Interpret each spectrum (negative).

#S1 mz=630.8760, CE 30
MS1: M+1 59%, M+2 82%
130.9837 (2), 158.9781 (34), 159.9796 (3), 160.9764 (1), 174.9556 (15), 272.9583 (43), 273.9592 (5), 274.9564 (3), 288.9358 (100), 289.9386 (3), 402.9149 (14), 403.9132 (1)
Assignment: Reads as inorganic or metal-containing ion. Estimated probability 0.80. Elutes at 0.5 min.

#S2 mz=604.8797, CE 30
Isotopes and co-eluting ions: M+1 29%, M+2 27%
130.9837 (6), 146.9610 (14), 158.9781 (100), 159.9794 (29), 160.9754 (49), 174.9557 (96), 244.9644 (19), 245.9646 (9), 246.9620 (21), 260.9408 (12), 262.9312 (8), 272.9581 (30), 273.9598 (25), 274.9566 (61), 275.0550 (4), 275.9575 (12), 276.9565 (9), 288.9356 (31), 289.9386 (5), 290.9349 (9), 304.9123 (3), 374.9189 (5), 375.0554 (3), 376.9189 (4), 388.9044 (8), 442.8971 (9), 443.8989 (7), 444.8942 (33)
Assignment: Reads as inorganic or metal-containing ion. Estimated probability 0.80. Elutes at 0.5 min.

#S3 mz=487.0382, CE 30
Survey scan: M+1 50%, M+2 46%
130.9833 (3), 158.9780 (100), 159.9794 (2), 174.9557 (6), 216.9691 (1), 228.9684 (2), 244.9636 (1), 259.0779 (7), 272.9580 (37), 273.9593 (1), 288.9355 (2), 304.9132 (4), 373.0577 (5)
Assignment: Reads as inorganic or metal-containing ion. Estimated probability 0.80. Elutes at 0.5 min.

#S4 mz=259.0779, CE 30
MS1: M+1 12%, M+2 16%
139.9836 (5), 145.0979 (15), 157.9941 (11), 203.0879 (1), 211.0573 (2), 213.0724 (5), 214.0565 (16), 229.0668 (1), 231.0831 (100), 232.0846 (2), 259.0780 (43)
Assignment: Precursor loses CO to 231.0831, CH3NO to 214.0565. Elutes at 0.5 min.

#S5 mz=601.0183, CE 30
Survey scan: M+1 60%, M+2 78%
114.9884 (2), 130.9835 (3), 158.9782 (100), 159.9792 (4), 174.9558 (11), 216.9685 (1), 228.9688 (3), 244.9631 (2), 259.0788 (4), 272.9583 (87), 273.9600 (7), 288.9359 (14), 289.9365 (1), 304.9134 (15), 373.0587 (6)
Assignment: Reads as inorganic or metal-containing ion. Estimated probability 0.80. Elutes at 0.6 min.

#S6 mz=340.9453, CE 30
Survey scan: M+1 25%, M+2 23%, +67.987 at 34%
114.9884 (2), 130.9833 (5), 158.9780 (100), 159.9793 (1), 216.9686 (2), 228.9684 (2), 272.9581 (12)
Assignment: Reads as inorganic or metal-containing ion. Estimated probability 0.80. Elutes at 0.6 min.

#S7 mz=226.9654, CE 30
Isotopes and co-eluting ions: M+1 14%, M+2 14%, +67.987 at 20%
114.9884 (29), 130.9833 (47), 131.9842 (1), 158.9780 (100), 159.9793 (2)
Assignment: Reads as inorganic or metal-containing ion. Estimated probability 0.80. Elutes at 0.6 min.

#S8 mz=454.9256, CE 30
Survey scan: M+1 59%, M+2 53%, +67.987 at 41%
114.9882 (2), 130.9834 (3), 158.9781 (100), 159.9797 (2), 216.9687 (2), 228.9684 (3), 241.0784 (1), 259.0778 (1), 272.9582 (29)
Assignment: Reads as inorganic or metal-containing ion. Estimated probability 0.80. Elutes at 0.6 min.

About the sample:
Sample origin: Mus musculus
MS platform: Thermo Orbitrap Exploris 120
Dose: 24 mg/kg
Time: 8 weeks
Material: ileal contents
Extract: 80% methanol-water
Strain: C57BL/6J
Treatment: sodium fluoride (gavage)
Title: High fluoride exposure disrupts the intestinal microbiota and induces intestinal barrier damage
